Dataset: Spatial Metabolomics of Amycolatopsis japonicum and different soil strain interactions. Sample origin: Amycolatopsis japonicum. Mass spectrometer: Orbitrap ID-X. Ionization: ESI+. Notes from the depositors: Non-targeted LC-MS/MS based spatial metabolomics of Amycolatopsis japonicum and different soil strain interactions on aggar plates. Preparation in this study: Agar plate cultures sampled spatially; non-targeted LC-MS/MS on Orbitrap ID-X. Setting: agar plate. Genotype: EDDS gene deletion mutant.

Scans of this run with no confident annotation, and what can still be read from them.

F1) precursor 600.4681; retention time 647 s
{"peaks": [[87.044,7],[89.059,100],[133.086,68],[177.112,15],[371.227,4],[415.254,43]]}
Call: [M+NH4]+ of C30H62O10; probably Polidocanol, CCCCCCCCCCCCOCCOCCOCCOCCOCCOCCOCCOCCOCCO or a near isomer. Likely class: Organooxygen compounds.
Annotated peaks: 415.254 = C18H39O10+; 371.227 = C16H35O9+; 177.112 = C8H17O4+; 133.086 = C6H13O3+; 89.059 = C4H9O2+; 87.044 = C4H7O2+
Chance of each structure for C30H62O10 [M+NH4]+: Polidocanol, CCCCCCCCCCCCOCCOCCOCCOCCOCCOCCOCCOCCOCCO, p=0.86; not listed, p=0.14

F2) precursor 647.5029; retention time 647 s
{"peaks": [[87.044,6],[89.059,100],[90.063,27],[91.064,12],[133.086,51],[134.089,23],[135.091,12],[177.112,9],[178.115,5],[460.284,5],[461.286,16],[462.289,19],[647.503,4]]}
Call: By mass alone: 133.086 C6H13O3+, 89.059 C4H9O2+, 87.044 C4H7O2+. Possible markers: 133.086 (polyethylene glycol unit), 89.059 (polyethylene glycol unit). Formula: undetermined. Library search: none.

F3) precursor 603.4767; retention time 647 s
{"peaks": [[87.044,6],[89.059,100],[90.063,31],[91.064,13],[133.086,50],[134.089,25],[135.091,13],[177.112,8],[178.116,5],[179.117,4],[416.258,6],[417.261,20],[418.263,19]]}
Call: By mass alone: 133.086 C6H13O3+, 89.059 C4H9O2+, 87.044 C4H7O2+. Possible markers: 133.086 (polyethylene glycol unit), 89.059 (polyethylene glycol unit). Formula: undetermined. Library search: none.

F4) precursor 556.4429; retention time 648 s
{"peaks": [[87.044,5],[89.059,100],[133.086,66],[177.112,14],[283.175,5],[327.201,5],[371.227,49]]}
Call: [M+NH4]+ of C28H58O9; probably Octaethylene glycol monododecyl ether, CCCCCCCCCCCCOCCOCCOCCOCCOCCOCCOCCOCCO or a near isomer.
Annotated peaks: 371.227 = C16H35O9+; 327.201 = C14H31O8+; 283.175 = C12H27O7+; 177.112 = C8H17O4+; 133.086 = C6H13O3+; 89.059 = C4H9O2+; 87.044 = C4H7O2+
Chance of each structure for C28H58O9 [M+NH4]+: Octaethylene glycol monododecyl ether, CCCCCCCCCCCCOCCOCCOCCOCCOCCOCCOCCOCCO, p=0.75; not listed, p=0.25

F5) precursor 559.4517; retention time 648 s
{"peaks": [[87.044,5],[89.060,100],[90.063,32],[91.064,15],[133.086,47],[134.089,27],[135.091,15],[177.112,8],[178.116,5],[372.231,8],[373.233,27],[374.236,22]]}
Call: Ion formula probably C27H63N2O9+. Another ion of the same compound would help confirm this.
Annotated peaks: 177.112 = C8H17O4+; 133.086 = C6H13O3+; 89.060 = C4H9O2+; 87.044 = C4H7O2+

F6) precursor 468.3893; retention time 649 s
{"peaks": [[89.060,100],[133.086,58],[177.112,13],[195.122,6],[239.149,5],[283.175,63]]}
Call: C24H54NO7+; most likely C24H50O7 as [M+NH4]+. No structure assigned. Likely class: Organooxygen compounds.
Annotated peaks: 283.175 = C12H27O7+; 239.149 = C10H23O6+; 195.122 = C8H19O5+
Chance of each structure for C24H50O7 [M+NH4]+: Hexaethylene glycol monododecyl ether, CCCCCCCCCCCCOCCOCCOCCOCCOCCOCCO, p=0.38; CCCCCCCCCCC(C)OCCOCCOCCOCCOCCOCCO (in silico), p=0.05; not listed, p=0.57

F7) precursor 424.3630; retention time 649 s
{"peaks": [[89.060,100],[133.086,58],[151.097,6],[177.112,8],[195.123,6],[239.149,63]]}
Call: [M+NH4]+ of C22H46O6; probably Laureth-5, CCCCCCCCCCCCOCCOCCOCCOCCOCCO or a near isomer. Likely class: Organooxygen compounds.
Annotated peaks: 239.149 = C10H23O6+; 195.123 = C8H19O5+; 151.097 = C6H15O4+
Chance of each structure for C22H46O6 [M+NH4]+: Laureth-5, CCCCCCCCCCCCOCCOCCOCCOCCOCCO, p=0.49; CCCCCCCCCCC(C)OCCOCCOCCOCCOCCO, p=0.17; CCCCCCCCCC(CC)OCCOCCOCCOCCOCCO, p=0.09; CCCCCCCC(CCCC)OCCOCCOCCOCCOCCO, p=0.04; not listed, p=0.21

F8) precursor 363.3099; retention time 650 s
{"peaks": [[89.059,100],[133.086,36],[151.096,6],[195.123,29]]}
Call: [M+H]+ of C20H42O5; a weak lead is 3,6,9,12-Tetraoxatetracosan-1-ol, CCCCCCCCCCCCOCCOCCOCCOCCO or something close to it.
Annotated peaks: 195.123 = C8H19O5+; 151.096 = C6H15O4+
Chance of each structure for C20H42O5 [M+H]+: 3,6,9,12-Tetraoxatetracosan-1-ol, CCCCCCCCCCCCOCCOCCOCCOCCO, p=0.50; 2-[2-[2-(2-dodecan-2-yloxyethoxy)ethoxy]ethoxy]ethanol, CCCCCCCCCCC(C)OCCOCCOCCOCCO, p=0.08; not listed, p=0.42
